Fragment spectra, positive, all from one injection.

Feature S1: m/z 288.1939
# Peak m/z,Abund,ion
288.197,999,C18H26NO2+ (precursor)
175.062,517,
286.180,263,
186.054,176,
188.070,121,C11H10NO2+
147.067,78,
146.059,59,C9H8NO+
176.066,58,
189.076,43,
187.057,32,
Annotation?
Ion formula probably C18H26NO2+. (p = 0.80). Observed at 4.8 min.

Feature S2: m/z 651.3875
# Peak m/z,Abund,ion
153.126,999,C10H17O+
171.135,685,
135.118,156,C10H15+
189.146,149,C10H21O3+
239.091,146,C12H15O5+
154.132,108,
171.064,95,C8H11O4+
172.136,86,
201.075,85,C9H13O5+
274.173,75,
Which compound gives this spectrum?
Tentatively Rha-Rha-C10-C10, CCCCCCCC(CC(=O)O)OC(=O)CC(CCCCCCC)OC1OC(C)C(O)C(O)C1OC1OC(C)C(O)C(O)C1O or a related isomer (C32H58O13, [M+H]+). Class: Fatty Acyls. (p = 0.58). Observed at 4.9 min.
Structure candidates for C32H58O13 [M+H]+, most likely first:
  0.58 Rha-Rha-C10-C10, CCCCCCCC(CC(=O)O)OC(=O)CC(CCCCCCC)OC1OC(C)C(O)C(O)C1OC1OC(C)C(O)C(O)C1O
  0.12 CCCCCCCC(CC(=O)O)OC(=O)CC(CCCCCCC)OC1OC(C)C(O)C(OC2OC(C)C(O)C(O)C2O)C1O
  0.30 other

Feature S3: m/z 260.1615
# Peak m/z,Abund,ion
260.165,999,C16H22NO2+ (precursor)
175.064,402,
147.067,184,
146.057,108,
258.145,83,
176.066,72,
188.070,65,C11H10NO2+
186.059,49,
200.113,36,
174.049,35,
What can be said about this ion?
Likely formula C16H21NO2 ([M+H]+, ion C16H22NO2+). (p = 0.74). Observed at 4.9 min.
Structure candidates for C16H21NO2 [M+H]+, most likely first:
  0.24 2-heptyl-3-hydroxy-4(1H)-Quinolone, CCCCCCCc1nc2ccccc2c(O)c1O
  0.76 other

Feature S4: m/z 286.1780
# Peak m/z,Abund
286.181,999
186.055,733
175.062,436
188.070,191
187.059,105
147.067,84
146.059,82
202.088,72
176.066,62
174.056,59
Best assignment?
Probably not a sample metabolite as such: calcium adduct ion, CaC15H29NNa+. (p = 0.79). Observed at 4.9 min.

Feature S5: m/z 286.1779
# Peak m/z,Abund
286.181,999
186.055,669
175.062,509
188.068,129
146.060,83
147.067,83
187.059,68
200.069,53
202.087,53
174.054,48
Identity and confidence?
Probably not a sample metabolite as such: calcium adduct ion, CaC15H29NNa+. (p = 0.79). Observed at 4.9 min.

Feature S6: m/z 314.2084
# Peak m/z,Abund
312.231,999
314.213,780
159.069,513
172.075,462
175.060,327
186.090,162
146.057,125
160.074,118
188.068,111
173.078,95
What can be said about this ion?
Likely formula C20H27NO2 ([M+H]+, ion C20H28NO2+). Observed at 4.9 min.

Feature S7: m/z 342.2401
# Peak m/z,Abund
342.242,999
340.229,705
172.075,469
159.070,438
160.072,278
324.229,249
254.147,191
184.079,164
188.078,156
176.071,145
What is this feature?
Likely formula C22H31NO2 ([M+H]+, ion C22H32NO2+). Observed at 5.1 min.

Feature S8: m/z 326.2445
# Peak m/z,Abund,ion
326.249,999,C22H32NO+ (precursor)
324.233,497,
172.076,430,C11H10NO+
198.092,194,C13H12NO+
159.068,157,
184.076,113,C12H10NO+
173.080,106,
185.082,66,
160.072,58,
186.090,50,C12H12NO+
What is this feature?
Likely formula C22H31NO ([M+H]+, ion C22H32NO+). (p = 0.99). Observed at 5.2 min.
Structure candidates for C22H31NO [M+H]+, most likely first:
  0.30 2-[(E)-tridec-4-enyl]-1H-quinolin-4-one, CCCCCCCCC=CCCCc1cc(=O)c2ccccc2[nH]1
  0.08 3-[(E)-dodec-1-enyl]-2-methyl-1H-quinolin-4-one, CCCCCCCCCCC=Cc1c(C)[nH]c2ccccc2c1=O
  0.62 other

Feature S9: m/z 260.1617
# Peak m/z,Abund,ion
260.164,999,C16H22NO2+ (precursor)
175.063,760,
188.071,226,C11H10NO2+
189.079,91,
186.055,86,
147.068,72,
176.067,51,
159.067,45,
200.121,41,
133.052,32,
Best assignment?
Likely formula C16H21NO2 ([M+H]+, ion C16H22NO2+). (p = 0.76). Observed at 5.2 min.
Structure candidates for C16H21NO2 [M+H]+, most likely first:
  0.25 2-heptyl-3-hydroxy-4(1H)-Quinolone, CCCCCCCc1nc2ccccc2c(O)c1O
  0.75 other

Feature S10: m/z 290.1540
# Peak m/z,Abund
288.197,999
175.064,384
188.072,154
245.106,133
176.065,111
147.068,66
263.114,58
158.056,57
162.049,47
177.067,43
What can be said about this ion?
Probably not a sample metabolite as such: calcium adduct ion, CaC13H29NOCl+. (p = 0.60). Observed at 5.3 min.

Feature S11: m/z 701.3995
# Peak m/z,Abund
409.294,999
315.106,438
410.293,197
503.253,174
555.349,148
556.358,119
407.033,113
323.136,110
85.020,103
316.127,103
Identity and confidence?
Ion formula probably C34H60NaO13+. What was isolated is the M+2 isotope of that ion. (p = 0.57). Observed at 5.3 min.

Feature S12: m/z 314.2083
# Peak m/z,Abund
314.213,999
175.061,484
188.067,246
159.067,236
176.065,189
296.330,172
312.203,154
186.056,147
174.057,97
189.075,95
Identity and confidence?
Ion formula probably C20H28NO2+. Observed at 5.4 min.

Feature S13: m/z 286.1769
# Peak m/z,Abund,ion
286.180,999,C18H24NO2+ (precursor)
175.063,806,
186.053,583,C11H8NO2+
188.072,150,C11H10NO2+
147.065,118,
187.052,115,
201.079,111,
146.060,106,C9H8NO+
200.075,106,
216.107,85,
Annotation?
Likely formula C18H23NO2 ([M+H]+, ion C18H24NO2+). (p = 0.75). Observed at 5.6 min.
Structure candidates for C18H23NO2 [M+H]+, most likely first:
  0.19 1-hydroxy-2-(non-1-en-1-yl)quinolin-4-one, CCCCCCCC=Cc1cc(=O)c2ccccc2n1O
  0.04 1-hydroxy-2-[(E)-non-2-enyl]quinolin-4-one, CCCCCCC=CCc1cc(=O)c2ccccc2n1O
  0.77 other

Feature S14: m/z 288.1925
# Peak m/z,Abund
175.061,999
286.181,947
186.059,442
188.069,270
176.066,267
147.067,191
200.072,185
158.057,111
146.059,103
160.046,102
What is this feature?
The ion is C18H26NO2+. Observed at 5.7 min.

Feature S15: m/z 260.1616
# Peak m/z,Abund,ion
175.063,999,
188.072,350,C11H10NO2+
146.059,299,C9H8NO+
186.056,181,
147.068,177,
176.067,146,
258.141,118,
187.068,102,
174.056,98,C10H8NO2+
189.079,87,
Which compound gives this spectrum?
Likely formula C16H21NO2 ([M+H]+, ion C16H22NO2+). (p = 0.76). Observed at 5.9 min.
Structure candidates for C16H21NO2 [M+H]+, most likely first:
  0.25 2-heptyl-3-hydroxy-4(1H)-Quinolone, CCCCCCCc1nc2ccccc2c(O)c1O
  0.75 other

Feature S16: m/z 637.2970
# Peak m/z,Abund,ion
581.239,999,C19H38N6NaO13+
393.085,404,
147.113,387,
337.023,299,
525.175,249,C15H30N6NaO13+
394.094,169,
637.300,166,C23H46N6NaO13+ (precursor)
582.249,158,
203.017,155,
469.107,113,
What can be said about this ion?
Tentatively Neomycin, NCC1OC(OC2C(CO)OC(OC3C(O)C(N)CC(N)C3OC3OC(CN)C(O)C(O)C3N)C2O)C(N)C(O)C1O or a related isomer (C23H46N6O13, [M+Na]+). This scan alone may not settle the call. (p = 0.69). Observed at 6.1 min.
Structure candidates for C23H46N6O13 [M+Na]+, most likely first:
  0.36 Neomycin, NCC1OC(OC2C(CO)OC(OC3C(O)C(N)CC(N)C3OC3OC(CN)C(O)C(O)C3N)C2O)C(N)C(O)C1O
  0.64 other

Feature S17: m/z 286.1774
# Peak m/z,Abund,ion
286.178,999,C18H24NO2+ (precursor)
175.063,768,
186.056,453,C11H8NO2+
188.068,214,
146.054,109,
147.068,102,
198.089,100,
184.073,99,
130.065,88,C9H8N+
162.056,86,C9H8NO2+
What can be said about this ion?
Ion formula probably C18H24NO2+. (p = 0.55). Observed at 6.2 min.
Structure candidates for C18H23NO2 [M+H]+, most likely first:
  0.10 1-hydroxy-2-(non-1-en-1-yl)quinolin-4-one, CCCCCCCC=Cc1cc(=O)c2ccccc2n1O
  0.04 3-(3-cyclohexylpropyl)-4-hydroxy-1H-quinolin-2-one, O=c1[nH]c2ccccc2c(O)c1CCCC1CCCCC1
  0.04 1-hydroxy-2-[(E)-non-2-enyl]quinolin-4-one, CCCCCCC=CCc1cc(=O)c2ccccc2n1O
  0.82 other

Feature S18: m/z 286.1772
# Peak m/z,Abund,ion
286.180,999,C18H24NO2+ (precursor)
186.056,515,C11H8NO2+
175.064,455,
147.066,168,
188.068,166,C11H10NO2+
174.052,120,
200.069,101,C12H10NO2+
201.075,85,
187.056,80,
284.202,76,
What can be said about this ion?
Likely formula C18H23NO2 ([M+H]+, ion C18H24NO2+). (p = 0.75). Observed at 6.4 min.
Structure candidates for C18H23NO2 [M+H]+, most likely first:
  0.19 1-hydroxy-2-(non-1-en-1-yl)quinolin-4-one, CCCCCCCC=Cc1cc(=O)c2ccccc2n1O
  0.04 1-hydroxy-2-[(E)-non-2-enyl]quinolin-4-one, CCCCCCC=CCc1cc(=O)c2ccccc2n1O
  0.77 other

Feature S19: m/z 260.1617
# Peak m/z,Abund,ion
260.164,999,C16H22NO2+ (precursor)
175.062,795,
146.058,191,C9H8NO+
258.148,127,
176.075,120,
188.069,109,C11H10NO2+ (*CCc1nc2ccccc2c(O)c1O)
160.074,87,C10H10NO+
184.073,76,
119.077,65,
147.066,51,
What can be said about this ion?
[M+H]+ of C16H21NO2, probably 2-heptyl-3-hydroxy-4(1H)-Quinolone, CCCCCCCc1nc2ccccc2c(O)c1O. (p = 0.80). Observed at 6.7 min.
Structure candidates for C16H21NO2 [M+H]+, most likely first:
  0.80 2-heptyl-3-hydroxy-4(1H)-Quinolone, CCCCCCCc1nc2ccccc2c(O)c1O
  0.20 other

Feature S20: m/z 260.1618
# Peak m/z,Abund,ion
260.164,999,
175.063,393,
188.075,149,
147.065,90,
186.065,85,
162.054,81,C9H8NO2+
176.067,80,
199.095,58,
258.160,53,
143.075,49,
Identity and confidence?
Likely 2-heptyl-3-hydroxy-4(1H)-Quinolone, CCCCCCCc1nc2ccccc2c(O)c1O or a close isomer (C16H21NO2, [M+H]+). (p = 0.71). Observed at 6.8 min.
Structure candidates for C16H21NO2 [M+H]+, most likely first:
  0.44 2-heptyl-3-hydroxy-4(1H)-Quinolone, CCCCCCCc1nc2ccccc2c(O)c1O
  0.56 other

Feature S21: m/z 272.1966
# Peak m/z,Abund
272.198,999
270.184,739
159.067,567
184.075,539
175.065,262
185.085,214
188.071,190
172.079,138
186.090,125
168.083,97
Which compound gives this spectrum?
Probably not a sample metabolite as such: magnesium adduct ion, MgC13H27N3Na+. This scan alone may not settle the call. (p = 0.50). Observed at 7.3 min.

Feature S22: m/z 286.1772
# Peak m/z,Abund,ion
286.181,999,C18H24NO2+ (precursor)
186.054,332,C11H8NO2+
175.064,301,
188.071,138,C11H10NO2+
146.055,98,
187.057,68,
147.059,53,
200.077,49,
201.076,48,
184.073,47,
What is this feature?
Likely formula C18H23NO2 ([M+H]+, ion C18H24NO2+). (p = 0.74). Observed at 7.4 min.
Structure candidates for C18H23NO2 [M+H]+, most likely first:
  0.39 1-hydroxy-2-(non-1-en-1-yl)quinolin-4-one, CCCCCCCC=Cc1cc(=O)c2ccccc2n1O
  0.06 1-hydroxy-2-[(E)-non-2-enyl]quinolin-4-one, CCCCCCC=CCc1cc(=O)c2ccccc2n1O
  0.55 other

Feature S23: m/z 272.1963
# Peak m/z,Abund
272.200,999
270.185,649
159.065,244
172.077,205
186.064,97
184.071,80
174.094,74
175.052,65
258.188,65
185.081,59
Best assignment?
Probably not a sample metabolite as such: magnesium adduct ion, MgC13H27N3Na+. This scan alone may not settle the call. (p = 0.54). Observed at 7.4 min.

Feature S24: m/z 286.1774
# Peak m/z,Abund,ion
286.180,999,C18H24NO2+ (precursor)
186.055,679,C11H8NO2+
175.061,588,
188.069,332,C11H10NO2+
147.068,199,
146.060,138,C9H8NO+
201.078,130,
185.085,97,
130.072,95,
184.068,95,
Best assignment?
Likely formula C18H23NO2 ([M+H]+, ion C18H24NO2+). (p = 0.74). Observed at 7.8 min.
Structure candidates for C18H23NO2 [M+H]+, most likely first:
  0.19 1-hydroxy-2-(non-1-en-1-yl)quinolin-4-one, CCCCCCCC=Cc1cc(=O)c2ccccc2n1O
  0.04 1-hydroxy-2-[(E)-non-2-enyl]quinolin-4-one, CCCCCCC=CCc1cc(=O)c2ccccc2n1O
  0.77 other

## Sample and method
Species: Pseudomonas aeruginosa
Acquired on: microTOF LC
Study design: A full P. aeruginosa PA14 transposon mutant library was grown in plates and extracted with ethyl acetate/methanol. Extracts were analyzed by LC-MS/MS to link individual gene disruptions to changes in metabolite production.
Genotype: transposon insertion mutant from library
Strain: PA14
Extract: ethyl acetate/methanol
Study: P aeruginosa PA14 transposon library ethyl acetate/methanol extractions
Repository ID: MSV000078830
